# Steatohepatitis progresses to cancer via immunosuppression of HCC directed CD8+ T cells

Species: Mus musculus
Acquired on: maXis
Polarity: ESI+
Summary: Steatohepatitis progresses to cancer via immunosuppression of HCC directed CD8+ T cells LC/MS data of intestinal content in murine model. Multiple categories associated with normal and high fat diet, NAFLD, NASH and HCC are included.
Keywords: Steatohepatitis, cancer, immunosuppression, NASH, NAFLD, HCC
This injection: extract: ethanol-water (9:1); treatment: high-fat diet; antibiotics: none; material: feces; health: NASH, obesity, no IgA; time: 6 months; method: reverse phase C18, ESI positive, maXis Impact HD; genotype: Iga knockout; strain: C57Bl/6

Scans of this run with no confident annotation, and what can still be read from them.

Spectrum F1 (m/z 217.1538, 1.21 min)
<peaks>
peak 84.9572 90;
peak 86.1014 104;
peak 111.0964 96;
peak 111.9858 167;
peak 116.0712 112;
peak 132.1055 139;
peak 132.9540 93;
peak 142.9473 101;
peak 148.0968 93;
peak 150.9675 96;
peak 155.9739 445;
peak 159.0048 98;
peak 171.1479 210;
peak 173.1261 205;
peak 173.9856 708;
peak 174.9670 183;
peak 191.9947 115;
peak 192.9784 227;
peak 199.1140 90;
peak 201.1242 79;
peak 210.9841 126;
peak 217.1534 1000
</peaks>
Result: Tentative composition C10H21N2O3+. This scan alone may not settle the call. Much of the strong signal is not assigned to this ion.

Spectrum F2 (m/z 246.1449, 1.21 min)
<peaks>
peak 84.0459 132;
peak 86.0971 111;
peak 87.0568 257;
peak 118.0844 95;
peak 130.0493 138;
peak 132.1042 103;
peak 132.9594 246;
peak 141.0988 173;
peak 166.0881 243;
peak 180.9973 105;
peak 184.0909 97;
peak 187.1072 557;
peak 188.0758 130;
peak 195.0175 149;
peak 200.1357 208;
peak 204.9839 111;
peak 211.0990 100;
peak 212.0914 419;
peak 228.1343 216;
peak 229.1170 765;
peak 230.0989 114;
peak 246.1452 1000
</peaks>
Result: Ion formula C10H20N3O4+; adduct and structure open. This scan alone may not settle the call.

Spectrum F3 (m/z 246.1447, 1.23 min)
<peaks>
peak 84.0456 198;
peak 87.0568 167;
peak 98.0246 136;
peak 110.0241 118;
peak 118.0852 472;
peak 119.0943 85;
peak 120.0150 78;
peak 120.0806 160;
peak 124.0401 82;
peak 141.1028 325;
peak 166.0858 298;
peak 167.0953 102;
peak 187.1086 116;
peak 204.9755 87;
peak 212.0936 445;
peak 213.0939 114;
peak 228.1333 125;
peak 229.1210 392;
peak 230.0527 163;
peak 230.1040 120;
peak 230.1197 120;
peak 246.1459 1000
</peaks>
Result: Likely formula C10H19N3O4 ([M+H]+, ion C10H20N3O4+).

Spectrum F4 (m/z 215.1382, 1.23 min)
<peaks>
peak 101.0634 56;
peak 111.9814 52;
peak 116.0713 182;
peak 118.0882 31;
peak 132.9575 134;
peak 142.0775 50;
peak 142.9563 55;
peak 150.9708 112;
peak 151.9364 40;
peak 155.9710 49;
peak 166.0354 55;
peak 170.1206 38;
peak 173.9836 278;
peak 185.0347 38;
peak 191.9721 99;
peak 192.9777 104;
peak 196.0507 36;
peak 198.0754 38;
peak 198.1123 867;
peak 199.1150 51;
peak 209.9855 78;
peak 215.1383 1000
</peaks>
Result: Likely formula C10H18N2O3 ([M+H]+, ion C10H19N2O3+). This scan alone may not settle the call. Confidence 0.88.
Fragment ions: 215.1383: C10H19N2O3+ precursor | 198.1123: C10H16NO3+ (NH3 lost) | 116.0713: C5H10NO2+ (C5H9NO lost)

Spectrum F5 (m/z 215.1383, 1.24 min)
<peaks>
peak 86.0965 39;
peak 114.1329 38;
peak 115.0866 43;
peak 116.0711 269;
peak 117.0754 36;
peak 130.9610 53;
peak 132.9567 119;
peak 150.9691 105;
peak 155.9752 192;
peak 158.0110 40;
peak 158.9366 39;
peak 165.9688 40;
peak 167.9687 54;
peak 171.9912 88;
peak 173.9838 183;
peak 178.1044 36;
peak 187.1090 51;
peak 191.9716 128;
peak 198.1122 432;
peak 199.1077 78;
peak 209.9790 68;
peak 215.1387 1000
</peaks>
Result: Tentative composition C10H19N2O3+.

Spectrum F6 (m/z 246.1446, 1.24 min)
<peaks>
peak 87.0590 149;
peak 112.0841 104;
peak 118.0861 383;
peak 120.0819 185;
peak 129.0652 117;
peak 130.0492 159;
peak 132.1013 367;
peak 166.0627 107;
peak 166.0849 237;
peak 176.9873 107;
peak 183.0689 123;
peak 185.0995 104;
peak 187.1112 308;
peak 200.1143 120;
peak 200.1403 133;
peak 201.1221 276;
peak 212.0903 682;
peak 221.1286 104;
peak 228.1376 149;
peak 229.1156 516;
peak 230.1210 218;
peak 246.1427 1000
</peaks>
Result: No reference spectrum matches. No confident formula. Mass differences fit CH3NO to 201.1221, CH2O2 to 200.1403. By mass alone: 130.0492 C5H8NO3+, 129.0652 C5H9N2O2+, 118.0861 C5H12NO2+.

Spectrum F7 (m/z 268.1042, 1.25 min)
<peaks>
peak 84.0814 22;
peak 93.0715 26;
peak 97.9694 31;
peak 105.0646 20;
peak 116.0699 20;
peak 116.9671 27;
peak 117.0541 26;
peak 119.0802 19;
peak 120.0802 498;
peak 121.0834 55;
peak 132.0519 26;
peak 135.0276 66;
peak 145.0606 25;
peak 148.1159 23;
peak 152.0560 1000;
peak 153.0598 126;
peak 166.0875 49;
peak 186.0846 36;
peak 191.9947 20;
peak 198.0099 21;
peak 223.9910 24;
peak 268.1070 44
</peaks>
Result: Tentatively 2'-Deoxyguanosine, N=c1nc(O)c2ncn(C3CC(O)C(CO)O3)c2[nH]1 (C10H13N5O4, [M+H]+). Likely class: Purine nucleosides. Confidence 0.57.
Structure candidates for C10H13N5O4 [M+H]+, most likely first: 2'-Deoxyguanosine, N=c1nc(O)c2ncn(C3CC(O)C(CO)O3)c2[nH]1 0.57 | Nc1nc(=O)c2ncn(C3OC(CO)CC3O)c2[nH]1 0.04 | not listed 0.39
Fragment ions: 268.1070: C10H14N5O4+ precursor | 152.0560: C5H6N5O+ | 120.0802: C8H10N+

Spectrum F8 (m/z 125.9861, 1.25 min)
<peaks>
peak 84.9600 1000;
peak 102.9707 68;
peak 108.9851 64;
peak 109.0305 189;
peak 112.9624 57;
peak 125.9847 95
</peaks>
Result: Likely inorganic or metal-containing ion. Confidence 0.80.

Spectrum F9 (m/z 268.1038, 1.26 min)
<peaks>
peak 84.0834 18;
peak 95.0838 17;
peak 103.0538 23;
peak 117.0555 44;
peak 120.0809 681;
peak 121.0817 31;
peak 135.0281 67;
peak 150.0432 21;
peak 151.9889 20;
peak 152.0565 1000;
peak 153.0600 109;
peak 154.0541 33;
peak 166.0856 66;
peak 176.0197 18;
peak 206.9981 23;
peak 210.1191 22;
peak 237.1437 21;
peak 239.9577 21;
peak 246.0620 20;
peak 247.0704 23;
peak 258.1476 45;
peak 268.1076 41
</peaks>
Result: Tentatively 2'-Deoxyguanosine, N=c1nc(O)c2ncn(C3CC(O)C(CO)O3)c2[nH]1 (C10H13N5O4, [M+H]+). Likely class: Purine nucleosides. Confidence 0.57.
Structure candidates for C10H13N5O4 [M+H]+, most likely first: 2'-Deoxyguanosine, N=c1nc(O)c2ncn(C3CC(O)C(CO)O3)c2[nH]1 0.57 | Nc1nc(=O)c2ncn(C3OC(CO)CC3O)c2[nH]1 0.04 | not listed 0.39
Fragment ions: 152.0565: C5H6N5O+ | 120.0809: C8H10N+ | 117.0555: C5H9O3+

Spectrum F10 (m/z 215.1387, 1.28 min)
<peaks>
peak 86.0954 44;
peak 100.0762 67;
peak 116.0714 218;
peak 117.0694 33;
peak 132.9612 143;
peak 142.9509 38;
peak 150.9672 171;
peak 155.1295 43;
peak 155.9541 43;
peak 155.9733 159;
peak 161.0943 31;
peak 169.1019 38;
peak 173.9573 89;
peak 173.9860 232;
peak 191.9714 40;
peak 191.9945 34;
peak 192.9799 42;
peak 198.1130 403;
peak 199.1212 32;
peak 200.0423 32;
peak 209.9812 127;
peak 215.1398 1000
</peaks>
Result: Likely formula C10H18N2O3 ([M+H]+, ion C10H19N2O3+).

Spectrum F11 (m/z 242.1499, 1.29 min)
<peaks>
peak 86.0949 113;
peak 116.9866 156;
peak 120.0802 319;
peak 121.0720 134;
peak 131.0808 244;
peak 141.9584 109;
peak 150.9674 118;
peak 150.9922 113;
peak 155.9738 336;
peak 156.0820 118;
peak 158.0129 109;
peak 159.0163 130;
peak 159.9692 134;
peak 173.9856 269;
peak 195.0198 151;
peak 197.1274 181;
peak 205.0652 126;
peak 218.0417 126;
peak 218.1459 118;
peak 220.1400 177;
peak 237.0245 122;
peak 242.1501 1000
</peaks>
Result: Ion formula C11H20N3O3+; adduct and structure open. Another ion of the same compound would help confirm this. Much of the strong signal is not assigned to this ion.

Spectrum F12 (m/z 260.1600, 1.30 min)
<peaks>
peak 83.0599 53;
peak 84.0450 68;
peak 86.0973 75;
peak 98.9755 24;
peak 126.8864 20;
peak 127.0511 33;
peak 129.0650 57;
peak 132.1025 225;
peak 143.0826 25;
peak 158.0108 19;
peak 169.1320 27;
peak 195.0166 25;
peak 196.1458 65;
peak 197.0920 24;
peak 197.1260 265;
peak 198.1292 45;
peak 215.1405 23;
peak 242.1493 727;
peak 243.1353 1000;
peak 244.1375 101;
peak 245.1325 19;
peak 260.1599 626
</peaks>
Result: Ion formula C11H22N3O4+; adduct and structure open. This scan alone may not settle the call.

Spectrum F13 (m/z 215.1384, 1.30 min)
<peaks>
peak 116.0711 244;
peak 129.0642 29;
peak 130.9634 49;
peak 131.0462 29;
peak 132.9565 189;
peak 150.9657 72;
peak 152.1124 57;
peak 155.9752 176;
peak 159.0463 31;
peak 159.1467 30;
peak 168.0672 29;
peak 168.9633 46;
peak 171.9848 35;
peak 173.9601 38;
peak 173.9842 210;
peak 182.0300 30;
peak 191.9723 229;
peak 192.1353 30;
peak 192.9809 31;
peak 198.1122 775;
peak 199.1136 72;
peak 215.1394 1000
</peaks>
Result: Likely formula C10H18N2O3 ([M+H]+, ion C10H19N2O3+). Confidence 0.82.
Fragment ions: 215.1394: C10H19N2O3+ precursor | 198.1122: C10H16NO3+ (NH3 lost) | 116.0711: C5H10NO2+ (C5H9NO lost)

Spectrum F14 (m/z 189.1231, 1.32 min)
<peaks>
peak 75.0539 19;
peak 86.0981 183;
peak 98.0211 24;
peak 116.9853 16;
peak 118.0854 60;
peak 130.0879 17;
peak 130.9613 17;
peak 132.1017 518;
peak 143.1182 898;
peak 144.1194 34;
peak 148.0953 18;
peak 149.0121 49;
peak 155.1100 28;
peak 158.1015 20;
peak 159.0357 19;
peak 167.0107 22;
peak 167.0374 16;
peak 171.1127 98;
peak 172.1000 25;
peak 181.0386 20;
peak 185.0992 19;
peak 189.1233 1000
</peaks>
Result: Likely Gly-Leu, CC(C)CC(NC(=O)CN)C(=O)O or a close isomer (C8H16N2O3, [M+H]+). Likely class: Carboxylic acids and derivatives. This scan alone may not settle the call. Confidence 0.76.
Structure candidates for C8H16N2O3 [M+H]+, most likely first: Gly-Leu, CC(C)CC(NC(=O)CN)C(=O)O 0.76 | Gly-Ile, CCC(C)C(NC(=O)CN)C(=O)O 0.03 | not listed 0.21
Fragment ions: 189.1233: C8H17N2O3+ precursor | 171.1127: C8H15N2O2+ (H2O lost) | 143.1182: C7H15N2O+ (CH2O2 lost) | 132.1017: C6H14NO2+ (C2H3NO lost) | 118.0854: C5H12NO2+ (C3H5NO lost)

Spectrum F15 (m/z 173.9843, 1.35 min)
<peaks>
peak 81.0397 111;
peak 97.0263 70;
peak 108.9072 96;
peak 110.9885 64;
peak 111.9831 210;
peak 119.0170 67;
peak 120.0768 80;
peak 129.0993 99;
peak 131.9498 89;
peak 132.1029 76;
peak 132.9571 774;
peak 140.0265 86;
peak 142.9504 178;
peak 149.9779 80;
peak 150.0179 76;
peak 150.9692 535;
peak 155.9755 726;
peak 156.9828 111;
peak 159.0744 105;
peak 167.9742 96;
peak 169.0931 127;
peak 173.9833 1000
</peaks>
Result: Likely inorganic or metal-containing ion. Confidence 0.80.
